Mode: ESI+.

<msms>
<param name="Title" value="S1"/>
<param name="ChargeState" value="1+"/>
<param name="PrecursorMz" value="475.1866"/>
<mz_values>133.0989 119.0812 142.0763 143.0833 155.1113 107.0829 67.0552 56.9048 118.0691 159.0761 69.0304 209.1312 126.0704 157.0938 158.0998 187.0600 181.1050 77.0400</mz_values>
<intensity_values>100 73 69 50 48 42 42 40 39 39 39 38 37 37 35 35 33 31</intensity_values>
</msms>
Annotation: Fragments with one fitting formula: 67.0552 C5H7+. tR 107 s.

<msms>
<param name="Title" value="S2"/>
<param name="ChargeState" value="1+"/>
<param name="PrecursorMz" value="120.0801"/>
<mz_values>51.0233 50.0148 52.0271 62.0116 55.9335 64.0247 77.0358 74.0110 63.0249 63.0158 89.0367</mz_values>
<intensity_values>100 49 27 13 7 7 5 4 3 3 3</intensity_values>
<ann>"C4H3+" "" "" "" "" "" "" "" "" "" ""</ann>
</msms>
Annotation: The ion is C8H10N+. This scan alone may not settle the call. tR 80 s.

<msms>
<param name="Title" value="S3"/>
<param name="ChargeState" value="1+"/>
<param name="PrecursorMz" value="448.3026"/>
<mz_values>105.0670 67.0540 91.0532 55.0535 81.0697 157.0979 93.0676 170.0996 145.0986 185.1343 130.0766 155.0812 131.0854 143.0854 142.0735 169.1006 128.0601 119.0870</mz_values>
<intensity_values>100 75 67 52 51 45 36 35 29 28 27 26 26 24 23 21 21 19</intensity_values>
<ann>"" "C5H7+" "C7H7+" "C4H7+" "C6H9+" "" "" "" "" "" "" "" "C10H11+" "C11H11+" "" "C13H13+" "" ""</ann>
</msms>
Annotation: Likely formula C26H41NO5 ([M+H]+, ion C26H42NO5+). Likely class: Steroids and steroid derivatives. tR 104 s.

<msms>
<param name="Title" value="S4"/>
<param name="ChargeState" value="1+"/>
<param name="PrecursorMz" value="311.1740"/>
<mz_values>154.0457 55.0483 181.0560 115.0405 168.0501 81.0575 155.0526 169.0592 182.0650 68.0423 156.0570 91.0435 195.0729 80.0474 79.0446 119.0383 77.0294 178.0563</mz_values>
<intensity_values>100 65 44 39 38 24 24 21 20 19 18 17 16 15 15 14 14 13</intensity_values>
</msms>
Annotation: Best ion formula, uncertain: C19H23N2O2+. This scan alone may not settle the call. Much of the strong signal is not assigned to this ion. tR 94 s.

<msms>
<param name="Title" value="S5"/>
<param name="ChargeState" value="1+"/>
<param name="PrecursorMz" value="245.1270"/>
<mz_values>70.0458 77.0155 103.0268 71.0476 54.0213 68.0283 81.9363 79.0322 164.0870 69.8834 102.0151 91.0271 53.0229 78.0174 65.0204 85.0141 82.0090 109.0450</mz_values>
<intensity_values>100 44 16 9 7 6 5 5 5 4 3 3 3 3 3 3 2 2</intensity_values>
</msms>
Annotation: Best ion formula, uncertain: C14H17N2O2+. This scan alone may not settle the call. Much of the strong signal is not assigned to this ion. tR 77 s.

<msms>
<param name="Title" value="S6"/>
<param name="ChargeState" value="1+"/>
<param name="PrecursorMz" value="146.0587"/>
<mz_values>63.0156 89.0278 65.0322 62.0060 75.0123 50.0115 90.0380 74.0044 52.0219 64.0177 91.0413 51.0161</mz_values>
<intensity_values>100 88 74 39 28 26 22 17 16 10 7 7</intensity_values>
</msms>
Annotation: The ion is C9H8NO+. This scan alone may not settle the call. Much of the strong signal is not assigned to this ion. tR 91 s.

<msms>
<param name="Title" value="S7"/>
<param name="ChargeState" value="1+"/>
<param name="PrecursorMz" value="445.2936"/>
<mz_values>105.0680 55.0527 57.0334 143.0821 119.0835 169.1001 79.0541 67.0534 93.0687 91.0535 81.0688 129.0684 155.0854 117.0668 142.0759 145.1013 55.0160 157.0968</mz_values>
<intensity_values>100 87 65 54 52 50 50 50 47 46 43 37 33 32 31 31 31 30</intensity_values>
<ann>"C8H9+" "C4H7+" "C3H5O+" "" "C9H11+" "C13H13+" "C6H7+" "C5H7+" "C7H9+" "C7H7+" "C6H9+" "C10H9+" "C12H11+" "" "" "C11H13+" "" ""</ann>
</msms>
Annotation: Likely formula C27H40O5 ([M+H]+, ion C27H41O5+). tR 113 s.

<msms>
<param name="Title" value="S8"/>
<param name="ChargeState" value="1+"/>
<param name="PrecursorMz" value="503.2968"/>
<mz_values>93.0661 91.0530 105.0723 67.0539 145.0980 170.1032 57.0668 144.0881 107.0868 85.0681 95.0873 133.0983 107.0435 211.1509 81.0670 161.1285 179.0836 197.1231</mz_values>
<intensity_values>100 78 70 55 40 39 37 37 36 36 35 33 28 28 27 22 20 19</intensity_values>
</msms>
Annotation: Best ion formula, uncertain: C29H43O7+. Another ion of the same compound would help confirm this. Much of the strong signal is not assigned to this ion. tR 115 s.

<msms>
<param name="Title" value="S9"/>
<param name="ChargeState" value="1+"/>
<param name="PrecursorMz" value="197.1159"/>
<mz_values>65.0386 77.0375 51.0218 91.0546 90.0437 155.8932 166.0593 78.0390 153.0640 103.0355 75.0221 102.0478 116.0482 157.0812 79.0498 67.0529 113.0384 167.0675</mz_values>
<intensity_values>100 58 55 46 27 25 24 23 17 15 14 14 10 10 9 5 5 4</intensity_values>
<ann>"C5H5+" "C6H5+" "C4H3+" "C7H7+" "" "" "" "" "" "" "" "" "" "" "" "C5H7+" "C9H5+" ""</ann>
</msms>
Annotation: Likely formula C11H16O3 ([M+H]+, ion C11H17O3+). This scan alone may not settle the call. tR 86 s.

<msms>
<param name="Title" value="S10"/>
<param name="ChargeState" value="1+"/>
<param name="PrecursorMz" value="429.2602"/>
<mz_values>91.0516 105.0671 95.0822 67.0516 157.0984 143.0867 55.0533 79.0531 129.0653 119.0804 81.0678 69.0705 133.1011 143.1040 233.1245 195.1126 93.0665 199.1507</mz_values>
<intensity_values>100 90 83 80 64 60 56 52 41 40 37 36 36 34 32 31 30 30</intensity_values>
<ann>"" "" "" "" "" "" "C4H7+" "" "" "" "" "C5H9+" "C10H13+" "" "" "" "" ""</ann>
</msms>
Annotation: Best ion formula, uncertain: C24H38NaO5+. This scan alone may not settle the call. tR 118 s.
Candidates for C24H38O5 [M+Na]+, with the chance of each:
3-Dehydrocholic acid, CC(CCC(=O)O)C1CCC2C3C(O)CC4CC(=O)CCC4(C)C3CC(O)C12C 0.04
Alfaprostol, COC(=O)CCCC=CCC1C(O)CC(O)C1C#CC(O)CCC1CCCCC1 0.03
C=C(C)C(=O)OCCCCCCC=COC=CCCCCCCOC(=O)C(=C)C 0.03
something else 0.90

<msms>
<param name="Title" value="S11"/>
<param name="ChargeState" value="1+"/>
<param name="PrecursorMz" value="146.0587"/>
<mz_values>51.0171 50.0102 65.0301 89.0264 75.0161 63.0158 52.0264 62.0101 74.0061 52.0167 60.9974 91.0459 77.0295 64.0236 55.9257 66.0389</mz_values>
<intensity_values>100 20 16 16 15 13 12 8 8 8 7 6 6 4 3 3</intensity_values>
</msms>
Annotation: The ion is C9H8NO+. Much of the strong signal is not assigned to this ion. tR 68 s.

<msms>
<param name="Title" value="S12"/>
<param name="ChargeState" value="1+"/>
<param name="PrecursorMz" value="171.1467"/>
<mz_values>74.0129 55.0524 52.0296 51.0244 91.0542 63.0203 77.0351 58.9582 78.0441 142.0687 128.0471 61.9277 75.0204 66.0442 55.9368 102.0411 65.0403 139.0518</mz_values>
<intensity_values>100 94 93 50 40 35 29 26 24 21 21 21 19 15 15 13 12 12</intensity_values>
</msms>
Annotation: Best ion formula, uncertain: C9H19N2O+. This scan alone may not settle the call. Much of the strong signal is not assigned to this ion. tR 95 s.

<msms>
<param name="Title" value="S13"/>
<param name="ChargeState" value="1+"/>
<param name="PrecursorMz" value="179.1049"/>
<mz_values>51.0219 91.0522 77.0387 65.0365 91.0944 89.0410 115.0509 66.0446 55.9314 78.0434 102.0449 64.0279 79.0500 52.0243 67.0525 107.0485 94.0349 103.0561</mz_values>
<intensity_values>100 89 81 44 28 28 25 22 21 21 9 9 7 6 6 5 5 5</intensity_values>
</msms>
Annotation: The ion is C11H15O2+. This scan alone may not settle the call. Much of the strong signal is not assigned to this ion. tR 87 s.

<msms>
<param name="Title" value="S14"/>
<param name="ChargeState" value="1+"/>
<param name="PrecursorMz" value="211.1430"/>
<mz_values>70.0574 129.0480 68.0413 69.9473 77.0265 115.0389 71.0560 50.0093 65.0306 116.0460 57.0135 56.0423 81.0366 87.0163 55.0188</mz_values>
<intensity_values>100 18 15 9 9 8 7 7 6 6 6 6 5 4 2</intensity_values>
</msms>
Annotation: Best ion formula, uncertain: C11H19N2O2+. This scan alone may not settle the call. Much of the strong signal is not assigned to this ion. tR 71 s.

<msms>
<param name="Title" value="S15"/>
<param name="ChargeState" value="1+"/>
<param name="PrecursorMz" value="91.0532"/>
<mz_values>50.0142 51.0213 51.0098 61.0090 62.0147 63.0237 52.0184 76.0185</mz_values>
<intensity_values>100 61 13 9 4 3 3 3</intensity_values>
<ann>"" "C4H3+" "" "" "" "" "" ""</ann>
</msms>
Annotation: Best ion formula, uncertain: C7H7+. tR 81 s.

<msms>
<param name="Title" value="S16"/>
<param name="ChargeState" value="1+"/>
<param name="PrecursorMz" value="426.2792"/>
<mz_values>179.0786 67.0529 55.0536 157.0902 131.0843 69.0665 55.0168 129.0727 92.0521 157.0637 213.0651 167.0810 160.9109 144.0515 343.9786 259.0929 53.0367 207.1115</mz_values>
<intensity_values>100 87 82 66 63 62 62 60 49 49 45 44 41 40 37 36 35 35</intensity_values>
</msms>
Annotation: Fragments with one fitting formula: 55.0536 C4H7+, 55.0168 C3H3O+. tR 95 s.

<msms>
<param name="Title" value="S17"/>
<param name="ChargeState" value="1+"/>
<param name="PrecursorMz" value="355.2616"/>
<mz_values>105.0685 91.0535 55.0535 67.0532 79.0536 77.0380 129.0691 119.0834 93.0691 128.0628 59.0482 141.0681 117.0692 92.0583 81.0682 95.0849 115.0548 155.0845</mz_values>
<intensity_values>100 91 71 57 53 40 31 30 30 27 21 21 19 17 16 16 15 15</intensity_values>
<ann>"C8H9+" "C7H7+" "C4H7+" "C5H7+" "C6H7+" "C6H5+" "C10H9+" "" "C7H9+" "" "C3H7O+" "C11H9+" "C9H9+" "" "C6H9+" "C7H11+" "C9H7+" "C12H11+"</ann>
</msms>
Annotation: Best ion formula, uncertain: C24H35O2+. Another ion of the same compound would help confirm this. tR 115 s.

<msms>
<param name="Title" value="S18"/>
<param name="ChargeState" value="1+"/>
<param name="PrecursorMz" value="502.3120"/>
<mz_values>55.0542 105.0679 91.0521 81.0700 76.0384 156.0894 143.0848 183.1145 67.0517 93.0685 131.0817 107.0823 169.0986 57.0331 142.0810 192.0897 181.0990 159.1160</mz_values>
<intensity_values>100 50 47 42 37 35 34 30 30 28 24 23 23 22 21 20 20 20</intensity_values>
<ann>"C4H7+" "" "" "C6H9+" "C2H6NO2+" "" "C11H11+" "C14H15+" "" "C7H9+" "" "" "" "C3H5O+" "" "" "C14H13+" "C12H15+"</ann>
</msms>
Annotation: Best ion formula, uncertain: C29H44NO6+. This scan alone may not settle the call. tR 99 s.

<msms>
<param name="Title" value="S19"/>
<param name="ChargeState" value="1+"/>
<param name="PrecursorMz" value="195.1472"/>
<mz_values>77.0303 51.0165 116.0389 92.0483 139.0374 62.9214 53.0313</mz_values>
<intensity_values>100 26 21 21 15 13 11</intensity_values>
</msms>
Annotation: Best ion formula, uncertain: C11H19N2O+. This scan alone may not settle the call. Much of the strong signal is not assigned to this ion. tR 100 s.

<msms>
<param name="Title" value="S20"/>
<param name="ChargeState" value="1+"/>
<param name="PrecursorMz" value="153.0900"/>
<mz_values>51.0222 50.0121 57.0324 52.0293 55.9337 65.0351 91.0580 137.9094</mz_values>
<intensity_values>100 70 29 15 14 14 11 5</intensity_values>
<ann>"C4H3+" "" "C3H5O+" "" "" "" "" ""</ann>
</msms>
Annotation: The ion is C9H13O2+. This scan alone may not settle the call. tR 79 s.

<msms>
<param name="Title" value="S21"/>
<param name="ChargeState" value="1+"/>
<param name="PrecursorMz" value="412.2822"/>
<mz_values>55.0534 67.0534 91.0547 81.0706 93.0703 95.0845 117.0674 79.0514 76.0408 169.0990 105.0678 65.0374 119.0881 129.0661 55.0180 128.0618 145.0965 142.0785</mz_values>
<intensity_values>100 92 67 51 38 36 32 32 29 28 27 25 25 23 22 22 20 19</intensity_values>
<ann>"C4H7+" "C5H7+" "C7H7+" "C6H9+" "C7H9+" "C7H11+" "" "" "" "C13H13+" "" "C5H5+" "" "" "C3H3O+" "" "" ""</ann>
</msms>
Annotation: Best ion formula, uncertain: C26H38NO3+. Another ion of the same compound would help confirm this. tR 104 s.

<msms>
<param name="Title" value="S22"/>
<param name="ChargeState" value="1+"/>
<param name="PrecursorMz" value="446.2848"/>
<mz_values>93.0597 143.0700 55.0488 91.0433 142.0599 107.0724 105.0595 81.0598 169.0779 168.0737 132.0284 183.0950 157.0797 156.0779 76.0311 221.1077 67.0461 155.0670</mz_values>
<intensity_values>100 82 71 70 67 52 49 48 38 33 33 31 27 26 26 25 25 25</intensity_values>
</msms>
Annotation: Best ion formula, uncertain: C26H40NO5+. This scan alone may not settle the call. Much of the strong signal is not assigned to this ion. tR 97 s.

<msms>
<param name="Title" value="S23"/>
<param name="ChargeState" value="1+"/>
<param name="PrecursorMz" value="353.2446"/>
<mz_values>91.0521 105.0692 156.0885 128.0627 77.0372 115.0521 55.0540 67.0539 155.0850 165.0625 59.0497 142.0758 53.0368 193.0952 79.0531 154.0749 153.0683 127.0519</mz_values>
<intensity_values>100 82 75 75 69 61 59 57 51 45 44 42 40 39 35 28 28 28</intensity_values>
<ann>"" "C8H9+" "" "" "C6H5+" "" "C4H7+" "C5H7+" "C12H11+" "" "C3H7O+" "" "C4H5+" "" "C6H7+" "" "C12H9+" ""</ann>
</msms>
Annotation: Best ion formula, uncertain: C24H33O2+. tR 112 s.
Candidates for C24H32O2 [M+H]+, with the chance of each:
CC(C=CC1CC1(C)c1ccc2c(c1)C(C)(C)CCC2(C)C)=CC(=O)O 0.22
CCOC(=O)C=C(C)C=CC1=C(C#CC2=C(C)CCCC2(C)C)CCC1 0.05
COC(=O)C1CCC2CCC3C(=C2C1)C=CC1=C2CCCCC2CCC13 0.04
something else 0.69

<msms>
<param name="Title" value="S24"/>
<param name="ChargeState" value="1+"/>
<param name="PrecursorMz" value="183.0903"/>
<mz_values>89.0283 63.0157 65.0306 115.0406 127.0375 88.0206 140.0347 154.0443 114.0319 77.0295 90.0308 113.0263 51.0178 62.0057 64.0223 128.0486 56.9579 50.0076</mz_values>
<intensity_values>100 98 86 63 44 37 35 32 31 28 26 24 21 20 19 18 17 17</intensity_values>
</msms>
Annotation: Best ion formula, uncertain: C12H11N2+. This scan alone may not settle the call. Much of the strong signal is not assigned to this ion. tR 71 s.

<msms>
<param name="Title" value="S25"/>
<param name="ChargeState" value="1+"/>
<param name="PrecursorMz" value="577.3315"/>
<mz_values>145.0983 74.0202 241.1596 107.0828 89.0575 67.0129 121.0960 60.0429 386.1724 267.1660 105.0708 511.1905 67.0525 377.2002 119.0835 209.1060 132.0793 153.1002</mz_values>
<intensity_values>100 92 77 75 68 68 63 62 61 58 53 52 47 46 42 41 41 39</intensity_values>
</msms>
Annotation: Fragments with one fitting formula: 60.0429 C2H6NO+. tR 106 s.

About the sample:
Source: Antarctic bacteria
MS platform: Agilent QTOF
Preparation in this study: In situ ethyl acetate extraction of 7-day cultures at 15 °C, dried, resuspended in methanol; 1 µL on Zorbax C8 RRHD column, water/acetonitrile gradient, Agilent QTOF MS/MS at 20 eV.
Sample metadata: treatment: lipopolysaccharide (LPS); medium: CGA
Dataset: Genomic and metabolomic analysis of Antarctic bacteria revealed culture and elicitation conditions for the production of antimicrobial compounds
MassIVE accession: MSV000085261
